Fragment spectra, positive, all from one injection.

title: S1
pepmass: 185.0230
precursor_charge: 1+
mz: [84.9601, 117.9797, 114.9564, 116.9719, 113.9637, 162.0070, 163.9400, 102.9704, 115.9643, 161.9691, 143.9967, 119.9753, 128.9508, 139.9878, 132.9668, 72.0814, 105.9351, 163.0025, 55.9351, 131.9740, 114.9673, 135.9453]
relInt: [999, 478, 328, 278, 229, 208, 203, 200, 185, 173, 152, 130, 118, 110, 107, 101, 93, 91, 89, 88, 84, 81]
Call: Likely inorganic or metal-containing ion. Eluted at 2.2 min.

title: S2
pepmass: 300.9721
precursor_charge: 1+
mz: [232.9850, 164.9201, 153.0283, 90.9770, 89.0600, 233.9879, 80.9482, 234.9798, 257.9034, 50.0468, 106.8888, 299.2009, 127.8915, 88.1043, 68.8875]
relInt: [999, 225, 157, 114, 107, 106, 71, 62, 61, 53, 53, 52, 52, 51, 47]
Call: Likely inorganic or metal-containing ion. Eluted at 2.3 min.

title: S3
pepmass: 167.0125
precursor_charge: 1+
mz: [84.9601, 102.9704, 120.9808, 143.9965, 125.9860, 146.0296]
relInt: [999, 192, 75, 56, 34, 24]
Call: Likely inorganic or metal-containing ion. Eluted at 2.3 min.

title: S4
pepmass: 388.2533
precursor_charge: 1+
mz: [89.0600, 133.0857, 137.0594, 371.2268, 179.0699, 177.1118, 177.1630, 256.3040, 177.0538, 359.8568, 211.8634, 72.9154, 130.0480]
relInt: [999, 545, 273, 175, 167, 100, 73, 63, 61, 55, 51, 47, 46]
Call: [M+NH4]+ of C16H34O9, probably Octaethylene glycol, OCCOCCOCCOCCOCCOCCOCCOCCO. Class: Organooxygen compounds. Eluted at 2.3 min.
Assigned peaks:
- 89.0600: C4H9O2+
- 133.0857: C6H13O3+
- 137.0594: C8H9O2+
- 177.0538: C10H9O3+
- 177.1118: C8H17O4+
- 177.1630: C13H21+
- 179.0699: C10H11O3+
- 371.2268: C16H35O9+ (NH3 lost)
Ranked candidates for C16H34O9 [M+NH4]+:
- Octaethylene glycol, OCCOCCOCCOCCOCCOCCOCCOCCO: 0.88
- other: 0.12

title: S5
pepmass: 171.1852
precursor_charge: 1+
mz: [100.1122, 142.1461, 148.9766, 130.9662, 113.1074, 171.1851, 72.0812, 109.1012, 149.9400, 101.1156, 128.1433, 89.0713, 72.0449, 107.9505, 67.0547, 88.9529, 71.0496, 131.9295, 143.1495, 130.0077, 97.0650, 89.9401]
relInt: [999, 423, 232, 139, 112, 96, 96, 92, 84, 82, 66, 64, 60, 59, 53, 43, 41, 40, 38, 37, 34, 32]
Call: Likely formula C10H22N2 ([M+H]+, ion C10H23N2+). Eluted at 2.4 min.
Assigned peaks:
- 67.0547: C5H7+
- 72.0812: C4H10N+ (C6H13N lost)
- 100.1122: C6H14N+ (C4H9N lost)
- 113.1074: C6H13N2+ (C4H10 lost)
- 128.1433: C8H18N+ (C2H5N lost)
- 171.1851: C10H23N2+ (precursor)
Ranked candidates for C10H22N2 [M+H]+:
- N,N,N',N'-tetraethylethene-1,2-diamine, CCN(C=CN(CC)CC)CC: 0.17
- other: 0.83

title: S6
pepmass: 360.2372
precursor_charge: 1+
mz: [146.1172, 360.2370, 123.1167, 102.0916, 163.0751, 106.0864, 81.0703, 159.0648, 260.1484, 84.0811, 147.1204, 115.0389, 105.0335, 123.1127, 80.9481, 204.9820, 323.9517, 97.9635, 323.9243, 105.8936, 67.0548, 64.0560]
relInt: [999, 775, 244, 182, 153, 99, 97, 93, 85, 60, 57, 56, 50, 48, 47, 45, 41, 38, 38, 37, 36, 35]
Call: Ion formula probably C18H34NO6+. Eluted at 2.4 min.
Assigned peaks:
- 81.0703: C6H9+
- 84.0811: C5H10N+
- 102.0916: C5H12NO+
- 105.0335: C7H5O+
- 106.0864: C4H12NO2+
- 115.0389: C5H7O3+
- 123.1167: C9H15+
- 146.1172: C7H16NO2+
- 159.0648: C7H11O4+
- 163.0751: C10H11O2+
- 260.1484: C12H22NO5+
- 360.2370: C18H34NO6+ (precursor)

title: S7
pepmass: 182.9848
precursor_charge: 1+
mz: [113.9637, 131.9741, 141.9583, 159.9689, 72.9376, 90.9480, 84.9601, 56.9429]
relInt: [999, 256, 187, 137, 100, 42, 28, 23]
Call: Likely inorganic or metal-containing ion. Eluted at 2.4 min.

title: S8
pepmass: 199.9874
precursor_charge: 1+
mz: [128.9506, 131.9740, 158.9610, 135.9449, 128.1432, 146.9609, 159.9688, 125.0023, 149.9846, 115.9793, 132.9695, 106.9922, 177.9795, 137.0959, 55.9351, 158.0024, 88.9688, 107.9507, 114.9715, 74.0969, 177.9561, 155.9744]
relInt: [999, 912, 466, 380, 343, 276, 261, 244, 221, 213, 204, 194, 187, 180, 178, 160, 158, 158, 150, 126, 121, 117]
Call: Likely inorganic or metal-containing ion. Eluted at 2.4 min.

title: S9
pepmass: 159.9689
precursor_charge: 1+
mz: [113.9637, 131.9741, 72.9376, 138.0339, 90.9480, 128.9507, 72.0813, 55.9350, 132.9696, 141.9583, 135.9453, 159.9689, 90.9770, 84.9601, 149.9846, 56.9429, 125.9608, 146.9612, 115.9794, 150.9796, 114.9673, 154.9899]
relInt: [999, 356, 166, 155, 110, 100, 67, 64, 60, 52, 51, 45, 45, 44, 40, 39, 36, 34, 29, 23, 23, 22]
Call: Likely inorganic or metal-containing ion. Eluted at 2.4 min.

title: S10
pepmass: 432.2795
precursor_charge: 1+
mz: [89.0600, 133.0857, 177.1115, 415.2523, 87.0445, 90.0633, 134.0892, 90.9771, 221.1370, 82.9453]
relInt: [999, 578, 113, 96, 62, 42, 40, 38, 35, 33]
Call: [M+NH4]+ of C18H38O10, probably Nonaethylene glycol, OCCOCCOCCOCCOCCOCCOCCOCCOCCO. Class: Organooxygen compounds. Eluted at 2.5 min.
Assigned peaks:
- 87.0445: C4H7O2+
- 89.0600: C4H9O2+
- 133.0857: C6H13O3+
- 177.1115: C8H17O4+
Ranked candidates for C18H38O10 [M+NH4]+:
- Nonaethylene glycol, OCCOCCOCCOCCOCCOCCOCCOCCOCCO: 0.86
- other: 0.14

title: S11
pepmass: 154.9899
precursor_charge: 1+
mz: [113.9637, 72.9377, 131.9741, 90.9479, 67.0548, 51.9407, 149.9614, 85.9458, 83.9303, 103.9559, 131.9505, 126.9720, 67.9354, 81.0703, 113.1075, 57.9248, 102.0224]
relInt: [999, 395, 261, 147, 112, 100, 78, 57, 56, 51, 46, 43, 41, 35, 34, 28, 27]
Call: Likely inorganic or metal-containing ion. Eluted at 2.5 min.

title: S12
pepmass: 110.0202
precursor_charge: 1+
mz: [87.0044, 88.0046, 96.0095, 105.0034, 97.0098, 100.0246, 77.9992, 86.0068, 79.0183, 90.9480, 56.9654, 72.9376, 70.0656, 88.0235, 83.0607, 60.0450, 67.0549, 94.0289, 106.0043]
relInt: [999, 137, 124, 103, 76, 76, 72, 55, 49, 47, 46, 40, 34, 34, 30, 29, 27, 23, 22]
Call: Reads as magnesium adduct ion (MgC2H4N3O+). Eluted at 2.5 min.

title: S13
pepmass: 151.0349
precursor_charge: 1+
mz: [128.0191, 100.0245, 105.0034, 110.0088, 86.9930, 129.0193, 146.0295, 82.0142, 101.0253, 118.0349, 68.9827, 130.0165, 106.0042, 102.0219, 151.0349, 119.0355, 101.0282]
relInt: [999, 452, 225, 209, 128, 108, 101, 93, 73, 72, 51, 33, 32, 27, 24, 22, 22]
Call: Reads as magnesium adduct ion (MgC5H7N2O2+). Eluted at 2.5 min.

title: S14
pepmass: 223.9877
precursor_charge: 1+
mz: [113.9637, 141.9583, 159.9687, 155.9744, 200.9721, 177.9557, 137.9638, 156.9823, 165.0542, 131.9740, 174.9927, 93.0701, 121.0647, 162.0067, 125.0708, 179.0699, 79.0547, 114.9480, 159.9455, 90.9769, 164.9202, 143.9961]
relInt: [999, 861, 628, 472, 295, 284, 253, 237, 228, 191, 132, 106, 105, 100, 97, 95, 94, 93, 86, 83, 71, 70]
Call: Likely inorganic or metal-containing ion. Eluted at 2.5 min.

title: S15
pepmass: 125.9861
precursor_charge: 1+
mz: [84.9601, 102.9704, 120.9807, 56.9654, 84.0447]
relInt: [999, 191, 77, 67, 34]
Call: Reads as calcium adduct ion (CaC3H4NO2+). Eluted at 2.5 min.

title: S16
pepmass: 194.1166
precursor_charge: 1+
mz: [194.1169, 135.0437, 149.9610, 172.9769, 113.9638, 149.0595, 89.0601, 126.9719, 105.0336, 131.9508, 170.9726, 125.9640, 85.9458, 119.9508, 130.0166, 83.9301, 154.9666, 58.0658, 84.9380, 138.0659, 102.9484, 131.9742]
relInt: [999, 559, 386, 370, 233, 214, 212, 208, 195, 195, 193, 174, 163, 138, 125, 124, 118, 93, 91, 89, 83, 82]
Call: Ion formula probably C11H16NO2+. A better scan would help confirm this. Some main peaks are unassigned, so the spectrum may be mixed. Eluted at 2.5 min.

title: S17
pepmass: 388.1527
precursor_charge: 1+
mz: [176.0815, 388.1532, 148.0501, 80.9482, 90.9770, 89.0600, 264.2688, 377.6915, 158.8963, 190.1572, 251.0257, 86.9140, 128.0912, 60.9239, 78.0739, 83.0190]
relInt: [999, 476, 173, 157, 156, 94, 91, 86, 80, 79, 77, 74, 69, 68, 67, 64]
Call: Tentatively 4'-hydroxytrazodone, O=c1n(CCCN2CCN(c3ccc(O)c(Cl)c3)CC2)nc2ccccn12 (C19H22ClN5O2, [M+H]+). Class: Diazinanes. A better scan would help confirm this. Eluted at 2.6 min.
Assigned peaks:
- 148.0501: C7H6N3O+
- 176.0815: C9H10N3O+
- 251.0257: C16H8ClO+
- 388.1532: C19H23ClN5O2+ (precursor)
Ranked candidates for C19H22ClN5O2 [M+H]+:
- 4'-hydroxytrazodone, O=c1n(CCCN2CCN(c3ccc(O)c(Cl)c3)CC2)nc2ccccn12: 0.57
- O=c1n(CCC[N+]2([O-])CCN(c3cccc(Cl)c3)CC2)nc2ccccn12: 0.03
- other: 0.40

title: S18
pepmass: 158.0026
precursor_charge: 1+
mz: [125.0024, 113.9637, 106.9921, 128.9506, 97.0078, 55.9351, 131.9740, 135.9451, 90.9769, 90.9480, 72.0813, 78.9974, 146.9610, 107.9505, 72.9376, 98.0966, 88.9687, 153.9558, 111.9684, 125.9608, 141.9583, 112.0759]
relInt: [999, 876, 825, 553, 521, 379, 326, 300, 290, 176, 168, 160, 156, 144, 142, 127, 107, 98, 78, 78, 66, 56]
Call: Formula: undetermined. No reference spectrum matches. Eluted at 2.6 min.

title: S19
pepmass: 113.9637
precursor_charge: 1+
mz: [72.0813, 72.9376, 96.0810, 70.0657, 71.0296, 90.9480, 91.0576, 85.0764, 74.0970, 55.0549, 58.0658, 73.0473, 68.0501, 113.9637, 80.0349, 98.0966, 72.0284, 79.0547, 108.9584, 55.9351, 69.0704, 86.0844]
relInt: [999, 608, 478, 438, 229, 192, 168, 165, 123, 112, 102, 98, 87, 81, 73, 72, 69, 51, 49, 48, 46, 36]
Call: Formula: undetermined. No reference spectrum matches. Eluted at 2.6 min.

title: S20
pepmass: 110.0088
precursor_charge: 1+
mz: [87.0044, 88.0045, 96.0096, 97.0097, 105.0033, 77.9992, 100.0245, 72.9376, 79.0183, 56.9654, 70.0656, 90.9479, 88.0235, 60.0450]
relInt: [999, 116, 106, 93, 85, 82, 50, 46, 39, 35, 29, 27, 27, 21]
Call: Reads as magnesium adduct ion (MgC3H4NO2+). Eluted at 2.6 min.

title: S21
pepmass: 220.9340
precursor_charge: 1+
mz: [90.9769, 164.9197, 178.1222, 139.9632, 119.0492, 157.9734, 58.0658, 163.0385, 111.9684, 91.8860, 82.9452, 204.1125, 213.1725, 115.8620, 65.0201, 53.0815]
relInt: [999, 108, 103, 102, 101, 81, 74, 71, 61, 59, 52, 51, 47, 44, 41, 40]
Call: Likely inorganic or metal-containing ion. Eluted at 2.6 min.

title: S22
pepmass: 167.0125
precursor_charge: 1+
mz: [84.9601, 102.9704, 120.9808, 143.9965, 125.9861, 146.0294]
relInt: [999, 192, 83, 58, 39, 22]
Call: Likely inorganic or metal-containing ion. Eluted at 2.7 min.

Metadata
Organism: Homo sapiens
Instrument: Q Exactive
Study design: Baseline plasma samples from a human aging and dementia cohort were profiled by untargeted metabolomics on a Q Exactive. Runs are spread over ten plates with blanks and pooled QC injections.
Material: blood plasma
Dataset: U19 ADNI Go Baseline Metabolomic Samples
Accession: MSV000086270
